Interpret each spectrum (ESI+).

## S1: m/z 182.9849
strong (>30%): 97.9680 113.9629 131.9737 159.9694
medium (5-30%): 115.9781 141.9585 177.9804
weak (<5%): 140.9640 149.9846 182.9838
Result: Reads as inorganic or metal-containing ion. Elutes at 11.2 min.

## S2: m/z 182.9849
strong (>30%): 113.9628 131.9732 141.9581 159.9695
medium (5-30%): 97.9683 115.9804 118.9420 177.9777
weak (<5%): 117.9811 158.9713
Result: Reads as inorganic or metal-containing ion. Elutes at 11.2 min.

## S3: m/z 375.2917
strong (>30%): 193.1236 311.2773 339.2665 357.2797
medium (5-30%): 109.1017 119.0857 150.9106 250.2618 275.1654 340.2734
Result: Mass differences fit H2O to 357.2797. Low-mass fragments fit 119.0857 C9H11+. Elutes at 11.9 min.

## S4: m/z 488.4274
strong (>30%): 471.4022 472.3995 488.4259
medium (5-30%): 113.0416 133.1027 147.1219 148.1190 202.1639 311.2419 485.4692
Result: Unknown. Elutes at 11.9 min.

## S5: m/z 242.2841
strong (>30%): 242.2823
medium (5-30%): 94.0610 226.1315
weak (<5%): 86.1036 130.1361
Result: The ion is C16H36N+. Elutes at 12.4 min.

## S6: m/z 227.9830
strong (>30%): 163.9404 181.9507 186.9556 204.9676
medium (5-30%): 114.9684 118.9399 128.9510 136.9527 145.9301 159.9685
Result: Reads as inorganic or metal-containing ion. Elutes at 10.9 min.

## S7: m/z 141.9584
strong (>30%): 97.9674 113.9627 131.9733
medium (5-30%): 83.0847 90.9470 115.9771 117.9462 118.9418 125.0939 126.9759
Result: Reads as inorganic or metal-containing ion. Elutes at 11.0 min.

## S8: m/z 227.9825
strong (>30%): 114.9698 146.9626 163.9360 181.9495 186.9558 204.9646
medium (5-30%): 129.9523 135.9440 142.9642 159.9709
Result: Reads as inorganic or metal-containing ion. Elutes at 11.0 min.

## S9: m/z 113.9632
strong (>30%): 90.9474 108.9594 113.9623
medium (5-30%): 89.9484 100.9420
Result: Reads as iron adduct ion (FeC2H4NO+). Elutes at 10.9 min.

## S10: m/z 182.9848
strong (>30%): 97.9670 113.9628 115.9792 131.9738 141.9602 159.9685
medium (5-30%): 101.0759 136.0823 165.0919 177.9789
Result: Reads as inorganic or metal-containing ion. Elutes at 12.6 min.

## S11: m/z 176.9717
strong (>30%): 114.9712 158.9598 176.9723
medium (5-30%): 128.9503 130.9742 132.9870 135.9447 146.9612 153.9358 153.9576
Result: Reads as inorganic or metal-containing ion. Elutes at 10.9 min.

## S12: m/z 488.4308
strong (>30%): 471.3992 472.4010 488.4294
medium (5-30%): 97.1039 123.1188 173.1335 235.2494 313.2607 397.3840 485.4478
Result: No confident match or formula. Elutes at 11.9 min.

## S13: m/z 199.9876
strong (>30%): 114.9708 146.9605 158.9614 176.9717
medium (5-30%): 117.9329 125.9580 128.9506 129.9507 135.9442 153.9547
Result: Reads as inorganic or metal-containing ion. Elutes at 10.9 min.

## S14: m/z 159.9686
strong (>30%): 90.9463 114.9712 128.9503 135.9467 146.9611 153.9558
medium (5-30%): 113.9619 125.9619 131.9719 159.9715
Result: Reads as inorganic or metal-containing ion. Elutes at 11.2 min.

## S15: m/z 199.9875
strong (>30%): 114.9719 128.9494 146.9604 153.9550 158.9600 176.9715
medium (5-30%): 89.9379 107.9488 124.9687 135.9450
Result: Reads as inorganic or metal-containing ion. Elutes at 10.9 min.

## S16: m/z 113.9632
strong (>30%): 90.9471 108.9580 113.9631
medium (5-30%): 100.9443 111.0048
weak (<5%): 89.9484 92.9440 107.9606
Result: Reads as inorganic or metal-containing ion. Elutes at 12.6 min.

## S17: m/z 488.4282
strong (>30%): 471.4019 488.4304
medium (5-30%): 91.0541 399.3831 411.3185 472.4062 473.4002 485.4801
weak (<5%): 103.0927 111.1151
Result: Mass differences fit NH3 to 471.4019. Low-mass fragments fit 91.0541 C7H7+. Elutes at 12.0 min.

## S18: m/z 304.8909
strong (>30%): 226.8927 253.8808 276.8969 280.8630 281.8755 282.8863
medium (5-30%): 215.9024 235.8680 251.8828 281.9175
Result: Reads as inorganic or metal-containing ion. Elutes at 11.0 min.

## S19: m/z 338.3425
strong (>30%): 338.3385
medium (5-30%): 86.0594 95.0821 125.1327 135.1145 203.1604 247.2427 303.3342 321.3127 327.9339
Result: Low-mass fragments fit 125.1327 C9H17+, 86.0594 C4H8NO+. Elutes at 11.9 min.

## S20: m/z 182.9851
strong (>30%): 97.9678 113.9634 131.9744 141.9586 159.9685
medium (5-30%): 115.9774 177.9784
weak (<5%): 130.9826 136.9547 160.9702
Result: Reads as inorganic or metal-containing ion. Elutes at 11.1 min.

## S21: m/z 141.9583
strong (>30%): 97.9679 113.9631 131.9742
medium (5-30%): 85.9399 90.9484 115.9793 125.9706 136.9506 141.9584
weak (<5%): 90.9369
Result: Reads as inorganic or metal-containing ion. Elutes at 11.0 min.

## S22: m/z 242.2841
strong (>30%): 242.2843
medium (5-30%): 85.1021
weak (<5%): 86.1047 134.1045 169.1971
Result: The ion is C16H36N+. Elutes at 12.1 min.

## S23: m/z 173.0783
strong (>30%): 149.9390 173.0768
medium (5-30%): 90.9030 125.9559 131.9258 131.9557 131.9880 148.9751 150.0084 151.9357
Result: Reads as inorganic or metal-containing ion. Elutes at 11.3 min.

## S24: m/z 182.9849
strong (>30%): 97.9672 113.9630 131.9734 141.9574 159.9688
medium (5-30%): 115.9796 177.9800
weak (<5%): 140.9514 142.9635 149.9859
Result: Reads as inorganic or metal-containing ion. Elutes at 11.1 min.

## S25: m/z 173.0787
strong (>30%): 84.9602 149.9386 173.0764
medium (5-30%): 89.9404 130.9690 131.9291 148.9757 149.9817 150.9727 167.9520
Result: Reads as inorganic or metal-containing ion. This scan alone may not settle the call. Elutes at 11.2 min.

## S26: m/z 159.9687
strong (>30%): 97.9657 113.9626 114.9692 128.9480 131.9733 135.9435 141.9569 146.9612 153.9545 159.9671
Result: Reads as inorganic or metal-containing ion. Elutes at 11.2 min.

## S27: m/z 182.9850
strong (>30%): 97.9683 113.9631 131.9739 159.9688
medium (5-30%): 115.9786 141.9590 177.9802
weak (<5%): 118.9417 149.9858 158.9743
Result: Reads as inorganic or metal-containing ion. Elutes at 10.8 min.

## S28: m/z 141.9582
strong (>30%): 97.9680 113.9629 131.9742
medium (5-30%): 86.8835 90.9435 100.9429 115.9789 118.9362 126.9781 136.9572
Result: Reads as inorganic or metal-containing ion. Elutes at 11.0 min.

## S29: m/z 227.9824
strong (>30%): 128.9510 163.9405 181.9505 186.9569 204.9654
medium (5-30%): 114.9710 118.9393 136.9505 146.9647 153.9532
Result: Reads as inorganic or metal-containing ion. Elutes at 11.0 min.

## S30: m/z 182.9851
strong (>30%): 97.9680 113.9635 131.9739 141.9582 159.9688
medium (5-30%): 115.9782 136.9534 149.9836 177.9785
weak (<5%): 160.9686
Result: Reads as inorganic or metal-containing ion. Elutes at 11.1 min.

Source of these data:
Species: Homo sapiens
MS platform: maXis
Study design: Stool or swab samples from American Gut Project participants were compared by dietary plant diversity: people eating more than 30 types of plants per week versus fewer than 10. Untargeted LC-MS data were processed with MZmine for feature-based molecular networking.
Treatment: diet with more than 30 types of plants
Method: maXis QTOF LC-MS
Title: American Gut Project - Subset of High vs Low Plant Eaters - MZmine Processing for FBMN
